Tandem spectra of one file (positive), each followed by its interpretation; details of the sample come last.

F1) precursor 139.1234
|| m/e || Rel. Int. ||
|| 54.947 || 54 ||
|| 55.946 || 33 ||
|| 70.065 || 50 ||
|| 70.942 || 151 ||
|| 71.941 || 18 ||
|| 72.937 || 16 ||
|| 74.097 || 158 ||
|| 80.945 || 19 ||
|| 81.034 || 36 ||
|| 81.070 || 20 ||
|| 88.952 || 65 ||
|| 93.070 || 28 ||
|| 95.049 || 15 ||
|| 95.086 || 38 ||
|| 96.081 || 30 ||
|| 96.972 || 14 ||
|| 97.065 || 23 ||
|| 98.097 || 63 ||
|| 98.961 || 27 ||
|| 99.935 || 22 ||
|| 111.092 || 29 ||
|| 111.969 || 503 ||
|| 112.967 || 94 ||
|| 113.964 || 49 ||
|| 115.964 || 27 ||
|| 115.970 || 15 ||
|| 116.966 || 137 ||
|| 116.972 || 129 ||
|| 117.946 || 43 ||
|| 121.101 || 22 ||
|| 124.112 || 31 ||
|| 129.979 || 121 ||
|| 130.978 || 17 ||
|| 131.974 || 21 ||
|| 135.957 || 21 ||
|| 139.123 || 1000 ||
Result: Tentative composition C8H15N2+. The call may need more than this one scan. Elutes at 0.1 min.

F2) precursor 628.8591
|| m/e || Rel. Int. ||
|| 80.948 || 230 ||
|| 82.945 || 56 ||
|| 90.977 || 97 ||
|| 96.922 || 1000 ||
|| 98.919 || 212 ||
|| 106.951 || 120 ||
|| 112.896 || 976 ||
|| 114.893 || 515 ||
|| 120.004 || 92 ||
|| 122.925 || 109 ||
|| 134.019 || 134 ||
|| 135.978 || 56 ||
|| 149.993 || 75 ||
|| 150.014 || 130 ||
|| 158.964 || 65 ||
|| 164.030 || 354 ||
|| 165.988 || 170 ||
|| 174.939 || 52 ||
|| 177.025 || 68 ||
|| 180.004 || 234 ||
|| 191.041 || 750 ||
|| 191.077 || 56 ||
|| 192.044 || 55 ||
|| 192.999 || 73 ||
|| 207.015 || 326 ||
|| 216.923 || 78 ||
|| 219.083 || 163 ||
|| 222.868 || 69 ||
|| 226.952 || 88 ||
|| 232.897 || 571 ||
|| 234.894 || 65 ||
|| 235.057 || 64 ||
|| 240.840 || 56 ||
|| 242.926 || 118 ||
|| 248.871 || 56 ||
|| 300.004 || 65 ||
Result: Likely inorganic or metal-containing ion. Estimated probability 0.80. Elutes at 0.6 min.

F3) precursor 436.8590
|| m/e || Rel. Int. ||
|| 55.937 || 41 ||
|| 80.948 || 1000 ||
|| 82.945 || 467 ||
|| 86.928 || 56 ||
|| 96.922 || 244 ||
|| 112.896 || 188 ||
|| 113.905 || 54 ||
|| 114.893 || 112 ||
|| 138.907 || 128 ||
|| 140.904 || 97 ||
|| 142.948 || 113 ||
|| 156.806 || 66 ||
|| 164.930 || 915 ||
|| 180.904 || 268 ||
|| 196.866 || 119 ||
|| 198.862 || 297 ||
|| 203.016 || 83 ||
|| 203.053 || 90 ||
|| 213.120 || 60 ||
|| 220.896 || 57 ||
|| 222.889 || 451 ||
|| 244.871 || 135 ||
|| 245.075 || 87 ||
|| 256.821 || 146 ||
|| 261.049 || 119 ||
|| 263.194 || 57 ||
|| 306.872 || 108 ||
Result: Likely inorganic or metal-containing ion. Estimated probability 0.80. Elutes at 0.6 min.

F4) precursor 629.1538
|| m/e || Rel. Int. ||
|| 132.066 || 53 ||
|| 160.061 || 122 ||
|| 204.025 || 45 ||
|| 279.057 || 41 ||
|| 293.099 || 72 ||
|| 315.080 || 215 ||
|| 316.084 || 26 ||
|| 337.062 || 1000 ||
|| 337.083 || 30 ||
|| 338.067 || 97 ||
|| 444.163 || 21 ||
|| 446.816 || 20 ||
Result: Fragments with one fitting formula: 160.061 C6H10NO4+, 132.066 C5H10NO3+. Elutes at 2.5 min.

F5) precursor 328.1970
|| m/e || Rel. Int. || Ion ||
|| 73.029 || 610 || C3H5O2+ ||
|| 74.032 || 40 ||  ||
|| 78.096 || 45 ||  ||
|| 89.060 || 1000 || C4H9O2+ ||
|| 90.063 || 46 ||  ||
|| 133.086 || 559 || C6H13O3+ ||
|| 134.090 || 62 ||  ||
|| 157.979 || 42 ||  ||
|| 169.112 || 45 ||  ||
|| 171.993 || 45 ||  ||
|| 177.113 || 142 || C8H17O4+ ||
|| 195.123 || 46 || C8H19O5+ ||
|| 203.204 || 45 ||  ||
|| 241.199 || 43 ||  ||
|| 244.015 || 52 ||  ||
|| 283.175 || 399 || C12H27O7+ (CH3NO lost) ||
|| 284.180 || 63 ||  ||
|| 311.171 || 90 || C13H27O8+ (NH3 lost) ||
Result: Likely O=COCCOCCOCCOCCOCCOCCO (C13H26O8, [M+NH4]+). Likely class: Carboxylic acids and derivatives. Estimated probability 0.75. Elutes at 3.2 min.
Possible structures for C13H26O8 [M+NH4]+ (probability): 0.75 O=COCCOCCOCCOCCOCCOCCO; 0.25 something else

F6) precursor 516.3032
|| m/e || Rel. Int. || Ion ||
|| 69.034 || 177 || C4H5O+ ||
|| 73.029 || 33 ||  ||
|| 73.065 || 35 ||  ||
|| 81.034 || 31 ||  ||
|| 83.049 || 85 || C5H7O+ ||
|| 87.044 || 414 || C4H7O2+ ||
|| 89.060 || 1000 || C4H9O2+ ||
|| 90.063 || 43 ||  ||
|| 91.891 || 25 ||  ||
|| 95.049 || 48 || C6H7O+ ||
|| 99.044 || 461 || C5H7O2+ ||
|| 100.047 || 24 ||  ||
|| 107.070 || 35 ||  ||
|| 111.044 || 251 || C6H7O2+ ||
|| 113.060 || 26 ||  ||
|| 125.060 || 109 || C7H9O2+ ||
|| 129.055 || 31 ||  ||
|| 131.071 || 72 || C6H11O3+ ||
|| 133.086 || 510 || C6H13O3+ ||
|| 134.090 || 36 ||  ||
|| 137.060 || 61 || C8H9O2+ ||
|| 151.097 || 47 || C6H15O4+ ||
|| 155.071 || 233 || C8H11O3+ ||
|| 173.081 || 54 || C8H13O4+ ||
|| 175.096 || 36 ||  ||
|| 177.112 || 69 || C8H17O4+ ||
|| 195.124 || 62 || C8H19O5+ ||
|| 199.098 || 37 ||  ||
|| 239.149 || 29 ||  ||
|| 243.122 || 42 || C12H19O5+ ||
|| 261.134 || 32 ||  ||
|| 287.150 || 36 ||  ||
|| 305.160 || 71 ||  ||
|| 499.275 || 60 || C22H43O12+ (NH3 lost) ||
|| 500.279 || 33 ||  ||
Result: Tentative composition C22H46NO12+. Estimated probability 0.69. Elutes at 3.3 min.
Possible structures for C22H42O12 [M+NH4]+ (probability): 0.28 OCCOCCOCCOCCOC1COC2C(OCCOCCOCCOCCO)COC12; 0.06 O=C(CCCCC(=O)OCCOCCOCCOCCO)OCCOCCOCCOCCO; 0.03 OCCOCCOCCOCCOCCOC1COC2C(OCCOCCOCCO)COC12 (in silico); 0.63 something else

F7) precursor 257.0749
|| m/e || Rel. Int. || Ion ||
|| 58.973 || 51 ||  ||
|| 96.919 || 56 ||  ||
|| 97.065 || 88 || C6H9O+ ||
|| 100.111 || 60 || C6H14N+ ||
|| 105.070 || 739 || C8H9+ ||
|| 126.022 || 1000 ||  ||
|| 137.097 || 113 ||  ||
|| 138.151 || 57 ||  ||
|| 153.091 || 84 ||  ||
|| 213.784 || 74 ||  ||
|| 236.123 || 81 ||  ||
|| 236.137 || 65 ||  ||
|| 239.064 || 241 || C8H12N2NaO5+ (H2O lost) ||
|| 251.926 || 65 ||  ||
|| 257.075 || 509 || C8H14N2NaO6+ (precursor) ||
Result: Tentatively Ethylenediaminetriacetic acid, O=C(O)CNCCN(CC(=O)O)CC(=O)O (C8H14N2O6, [M+Na]+). Likely class: Carboxylic acids and derivatives. Another ion of the same compound would help confirm this. Estimated probability 0.66. Elutes at 3.3 min.

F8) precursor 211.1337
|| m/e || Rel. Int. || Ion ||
|| 60.045 || 51 ||  ||
|| 69.070 || 92 || C5H9+ ||
|| 71.050 || 54 || C4H7O+ ||
|| 73.040 || 184 ||  ||
|| 80.948 || 243 ||  ||
|| 83.086 || 153 || C6H11+ ||
|| 85.029 || 86 || C4H5O2+ ||
|| 88.076 || 110 ||  ||
|| 88.953 || 93 ||  ||
|| 89.060 || 45 ||  ||
|| 93.070 || 170 || C7H9+ ||
|| 95.085 || 55 || C7H11+ ||
|| 97.065 || 70 || C6H9O+ ||
|| 97.101 || 183 || C7H13+ ||
|| 97.931 || 44 ||  ||
|| 107.086 || 220 || C8H11+ ||
|| 109.065 || 90 || C7H9O+ ||
|| 109.101 || 432 || C8H13+ ||
|| 111.081 || 105 || C7H11O+ ||
|| 115.076 || 100 || C6H11O2+ (C6H8O lost) ||
|| 125.096 || 542 || C8H13O+ (C4H6O2 lost) ||
|| 126.100 || 77 ||  ||
|| 129.980 || 57 ||  ||
|| 133.102 || 120 || C10H13+ (C2H6O3 lost) ||
|| 135.081 || 48 || C9H11O+ (C3H8O2 lost) ||
|| 146.031 || 44 ||  ||
|| 147.990 || 62 ||  ||
|| 151.112 || 1000 || C10H15O+ (C2H4O2 lost) ||
|| 152.115 || 100 ||  ||
|| 153.091 || 115 || C9H13O2+ (C3H6O lost) ||
|| 153.164 || 50 ||  ||
|| 170.190 || 228 ||  ||
|| 175.112 || 94 || C12H15O+ (2 H2O lost) ||
|| 183.102 || 50 || C10H15O3+ (C2H4 lost) ||
|| 193.123 || 356 || C12H17O2+ (H2O lost) ||
|| 211.133 || 87 || C12H19O3+ (precursor) ||
Result: Likely formula C12H18O3 ([M+H]+, ion C12H19O3+). Estimated probability 0.86. Elutes at 4.3 min.

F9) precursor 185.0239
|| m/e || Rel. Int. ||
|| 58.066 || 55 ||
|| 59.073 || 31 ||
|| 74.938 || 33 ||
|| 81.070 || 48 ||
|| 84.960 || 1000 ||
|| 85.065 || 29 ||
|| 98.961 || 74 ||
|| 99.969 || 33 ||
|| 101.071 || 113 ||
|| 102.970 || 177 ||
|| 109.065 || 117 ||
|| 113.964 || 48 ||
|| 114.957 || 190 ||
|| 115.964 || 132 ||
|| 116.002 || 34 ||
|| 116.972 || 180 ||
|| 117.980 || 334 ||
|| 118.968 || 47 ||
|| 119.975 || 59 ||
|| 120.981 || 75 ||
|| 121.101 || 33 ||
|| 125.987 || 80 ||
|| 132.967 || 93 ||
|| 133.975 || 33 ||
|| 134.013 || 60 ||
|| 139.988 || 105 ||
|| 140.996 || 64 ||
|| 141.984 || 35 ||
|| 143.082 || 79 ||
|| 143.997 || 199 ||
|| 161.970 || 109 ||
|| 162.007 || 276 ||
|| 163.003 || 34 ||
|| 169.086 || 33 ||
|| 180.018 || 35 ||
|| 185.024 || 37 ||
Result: Likely inorganic or metal-containing ion. Estimated probability 0.80. Elutes at 4.5 min.

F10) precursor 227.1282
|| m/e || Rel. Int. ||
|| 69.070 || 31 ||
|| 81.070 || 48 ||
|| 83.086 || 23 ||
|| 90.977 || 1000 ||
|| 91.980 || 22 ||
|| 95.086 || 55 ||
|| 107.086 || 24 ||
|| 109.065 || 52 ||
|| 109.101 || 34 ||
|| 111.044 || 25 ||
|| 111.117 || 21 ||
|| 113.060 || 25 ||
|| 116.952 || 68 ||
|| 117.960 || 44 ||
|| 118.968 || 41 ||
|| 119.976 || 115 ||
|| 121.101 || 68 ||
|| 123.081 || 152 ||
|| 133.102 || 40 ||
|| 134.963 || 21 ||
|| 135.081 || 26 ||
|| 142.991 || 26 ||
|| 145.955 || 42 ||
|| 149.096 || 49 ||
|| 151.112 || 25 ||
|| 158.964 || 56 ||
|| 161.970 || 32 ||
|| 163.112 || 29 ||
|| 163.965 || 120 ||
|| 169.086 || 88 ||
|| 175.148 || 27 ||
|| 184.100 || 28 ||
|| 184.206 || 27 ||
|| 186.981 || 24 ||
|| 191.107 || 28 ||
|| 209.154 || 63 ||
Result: Tentative composition C12H19O4+. The call may need more than this one scan. Much of the strong signal is not assigned to this ion. Elutes at 5.0 min.

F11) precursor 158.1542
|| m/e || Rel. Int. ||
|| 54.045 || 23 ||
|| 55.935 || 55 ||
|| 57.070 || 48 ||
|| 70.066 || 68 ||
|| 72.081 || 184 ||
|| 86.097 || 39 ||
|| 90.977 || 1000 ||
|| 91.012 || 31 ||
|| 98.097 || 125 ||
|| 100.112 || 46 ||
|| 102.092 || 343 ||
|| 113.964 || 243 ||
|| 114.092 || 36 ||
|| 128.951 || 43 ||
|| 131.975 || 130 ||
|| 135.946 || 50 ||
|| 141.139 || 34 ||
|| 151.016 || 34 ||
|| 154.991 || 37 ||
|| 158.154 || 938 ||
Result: Likely formula C9H19NO ([M+H]+, ion C9H20NO+). Elutes at 6.1 min.

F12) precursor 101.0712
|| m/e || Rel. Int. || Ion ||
|| 55.055 || 25 ||  ||
|| 56.965 || 68 ||  ||
|| 58.066 || 40 ||  ||
|| 59.061 || 1000 || C2H7N2+ (C2H2O lost) ||
|| 60.045 || 296 || C2H6NO+ (C2H3N lost) ||
|| 61.040 || 28 ||  ||
|| 72.081 || 40 ||  ||
|| 74.097 || 109 ||  ||
|| 79.018 || 38 ||  ||
|| 88.023 || 20 ||  ||
|| 101.071 || 64 || C4H9N2O+ (precursor) ||
Result: Likely formula C4H8N2O ([M+H]+, ion C4H9N2O+). Estimated probability 0.80. Elutes at 6.6 min.
Possible structures for C4H8N2O [M+H]+ (probability): 0.19 N-(1-aminoethenyl)acetamide, C=C(N)NC(C)=O; 0.07 N-(methyliminomethyl)acetamide, CN=CNC(C)=O; 0.74 something else

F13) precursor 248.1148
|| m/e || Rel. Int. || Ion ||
|| 81.070 || 26 ||  ||
|| 95.061 || 88 || C5H7N2+ ||
|| 120.056 || 44 || C6H6N3+ ||
|| 124.087 || 31 ||  ||
|| 137.083 || 527 || C6H9N4+ ||
|| 138.086 || 49 ||  ||
|| 138.103 || 23 ||  ||
|| 161.082 || 1000 || C8H9N4+ (C3H5NO2 lost) ||
|| 162.086 || 89 ||  ||
|| 165.077 || 91 || C7H9N4O+ (C4H5NO lost) ||
|| 167.994 || 21 ||  ||
|| 179.093 || 754 || C8H11N4O+ (C3H3NO lost) ||
|| 180.090 || 21 ||  ||
|| 180.097 || 75 ||  ||
|| 202.109 || 89 || C10H12N5+ (CH2O2 lost) ||
|| 205.120 || 41 ||  ||
|| 207.088 || 99 || C9H11N4O2+ (C2H3N lost) ||
|| 220.120 || 320 || C10H14N5O+ (CO lost) ||
|| 221.123 || 36 ||  ||
Result: Tentative composition C11H14N5O2+. Estimated probability 0.61. Elutes at 9.0 min.

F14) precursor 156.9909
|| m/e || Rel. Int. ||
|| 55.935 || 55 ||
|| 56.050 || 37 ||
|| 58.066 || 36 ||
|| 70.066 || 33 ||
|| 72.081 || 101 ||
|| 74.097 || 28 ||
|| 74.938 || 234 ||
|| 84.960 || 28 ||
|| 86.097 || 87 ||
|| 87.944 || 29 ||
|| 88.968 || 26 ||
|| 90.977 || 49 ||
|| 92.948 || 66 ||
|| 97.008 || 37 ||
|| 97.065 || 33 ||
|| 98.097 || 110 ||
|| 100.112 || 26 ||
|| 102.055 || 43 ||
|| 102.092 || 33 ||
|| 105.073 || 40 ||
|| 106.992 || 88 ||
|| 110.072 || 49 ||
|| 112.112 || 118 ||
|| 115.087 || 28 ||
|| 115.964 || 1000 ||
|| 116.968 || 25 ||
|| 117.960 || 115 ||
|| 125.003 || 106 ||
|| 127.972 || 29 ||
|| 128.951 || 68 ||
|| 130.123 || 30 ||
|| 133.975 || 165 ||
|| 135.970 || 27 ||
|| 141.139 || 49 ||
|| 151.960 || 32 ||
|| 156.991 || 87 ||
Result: Unknown. Elutes at 9.7 min.

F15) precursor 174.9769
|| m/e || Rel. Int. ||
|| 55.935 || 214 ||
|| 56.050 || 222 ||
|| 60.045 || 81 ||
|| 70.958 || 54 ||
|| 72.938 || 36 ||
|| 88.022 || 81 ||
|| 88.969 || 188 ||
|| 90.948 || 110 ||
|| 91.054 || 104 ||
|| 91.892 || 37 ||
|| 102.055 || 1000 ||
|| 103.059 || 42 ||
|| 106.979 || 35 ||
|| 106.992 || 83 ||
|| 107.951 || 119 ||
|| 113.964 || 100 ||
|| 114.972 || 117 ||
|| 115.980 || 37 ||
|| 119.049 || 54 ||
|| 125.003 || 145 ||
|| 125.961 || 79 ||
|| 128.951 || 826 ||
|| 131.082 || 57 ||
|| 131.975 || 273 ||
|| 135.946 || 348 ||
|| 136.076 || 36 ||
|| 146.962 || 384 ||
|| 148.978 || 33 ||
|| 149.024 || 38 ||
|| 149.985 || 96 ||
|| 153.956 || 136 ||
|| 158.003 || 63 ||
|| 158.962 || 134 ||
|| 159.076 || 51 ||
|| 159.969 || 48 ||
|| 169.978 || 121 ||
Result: Likely inorganic or metal-containing ion. Estimated probability 0.80. Elutes at 10.9 min.

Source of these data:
Source: Rattus norvegicus
Acquired on: Q Exactive
Sample: sex: male
Title: Nicotine Feeding Response Metabolomics
